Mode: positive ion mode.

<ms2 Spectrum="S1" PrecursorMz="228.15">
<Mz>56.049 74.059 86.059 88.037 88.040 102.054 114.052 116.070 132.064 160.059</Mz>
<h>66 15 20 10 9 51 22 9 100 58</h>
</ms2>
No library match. No confident formula. RT = 193 s

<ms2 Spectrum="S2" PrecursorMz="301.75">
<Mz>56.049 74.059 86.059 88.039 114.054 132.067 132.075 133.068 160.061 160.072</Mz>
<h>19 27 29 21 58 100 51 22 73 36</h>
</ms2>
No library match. No confident formula. RT = 194 s

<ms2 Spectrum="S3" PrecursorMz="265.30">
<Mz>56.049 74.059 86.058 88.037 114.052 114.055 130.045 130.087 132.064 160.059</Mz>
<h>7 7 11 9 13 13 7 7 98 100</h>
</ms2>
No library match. No confident formula. RT = 194 s

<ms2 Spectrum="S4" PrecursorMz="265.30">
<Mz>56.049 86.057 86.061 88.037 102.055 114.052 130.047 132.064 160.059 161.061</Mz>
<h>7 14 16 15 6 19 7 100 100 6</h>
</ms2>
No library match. No confident formula. RT = 195 s

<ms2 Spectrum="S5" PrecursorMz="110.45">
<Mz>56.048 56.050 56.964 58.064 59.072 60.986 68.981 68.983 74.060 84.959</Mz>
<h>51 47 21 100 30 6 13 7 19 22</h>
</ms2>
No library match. No confident formula. RT = 196 s

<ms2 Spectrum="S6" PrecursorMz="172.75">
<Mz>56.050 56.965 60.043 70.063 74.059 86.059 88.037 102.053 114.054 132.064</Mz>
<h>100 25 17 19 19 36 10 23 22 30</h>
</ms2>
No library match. No confident formula. RT = 196 s

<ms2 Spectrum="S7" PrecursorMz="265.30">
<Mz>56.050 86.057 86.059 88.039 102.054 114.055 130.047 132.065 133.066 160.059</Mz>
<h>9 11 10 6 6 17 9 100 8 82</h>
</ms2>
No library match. No confident formula. Small ions: 56.050 C3H6N+. RT = 196 s

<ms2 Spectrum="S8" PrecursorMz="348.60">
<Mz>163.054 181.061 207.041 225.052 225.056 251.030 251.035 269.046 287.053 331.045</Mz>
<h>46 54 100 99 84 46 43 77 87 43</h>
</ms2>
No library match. No confident formula. RT = 196 s

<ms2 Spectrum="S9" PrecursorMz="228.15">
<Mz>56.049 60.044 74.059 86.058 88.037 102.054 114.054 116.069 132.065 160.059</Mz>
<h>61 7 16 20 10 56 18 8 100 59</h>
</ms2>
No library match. No confident formula. RT = 197 s

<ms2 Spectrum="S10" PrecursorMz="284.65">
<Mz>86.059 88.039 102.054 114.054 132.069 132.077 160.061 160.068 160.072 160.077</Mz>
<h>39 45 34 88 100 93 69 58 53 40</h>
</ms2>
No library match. No confident formula. RT = 197 s

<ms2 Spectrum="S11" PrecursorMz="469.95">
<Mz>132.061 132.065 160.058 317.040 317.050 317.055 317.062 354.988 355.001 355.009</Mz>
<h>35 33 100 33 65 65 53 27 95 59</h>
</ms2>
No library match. No confident formula. Small ions: 132.065 C5H10NO3+. RT = 197 s

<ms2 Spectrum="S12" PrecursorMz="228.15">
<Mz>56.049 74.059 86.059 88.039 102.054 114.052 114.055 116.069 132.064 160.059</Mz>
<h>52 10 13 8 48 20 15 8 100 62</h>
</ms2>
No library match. No confident formula. RT = 197 s

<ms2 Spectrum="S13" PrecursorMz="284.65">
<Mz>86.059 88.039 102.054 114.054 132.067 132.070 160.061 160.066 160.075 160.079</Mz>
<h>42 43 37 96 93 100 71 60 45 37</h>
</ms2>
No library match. No confident formula. RT = 198 s

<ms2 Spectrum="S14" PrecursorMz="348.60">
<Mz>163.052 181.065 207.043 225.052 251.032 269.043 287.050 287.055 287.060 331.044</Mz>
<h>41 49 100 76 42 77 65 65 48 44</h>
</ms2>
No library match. No confident formula. RT = 198 s

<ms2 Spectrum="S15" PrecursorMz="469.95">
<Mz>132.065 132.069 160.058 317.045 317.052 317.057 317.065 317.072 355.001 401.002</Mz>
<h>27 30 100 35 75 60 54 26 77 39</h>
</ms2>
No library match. No confident formula. Small ions: 132.065 C5H10NO3+. RT = 198 s

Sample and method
Study organism: Water
Study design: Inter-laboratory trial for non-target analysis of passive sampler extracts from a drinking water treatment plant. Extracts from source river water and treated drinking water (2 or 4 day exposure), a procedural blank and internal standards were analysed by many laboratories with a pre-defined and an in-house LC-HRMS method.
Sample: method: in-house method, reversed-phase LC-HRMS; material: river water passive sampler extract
Keywords: Network
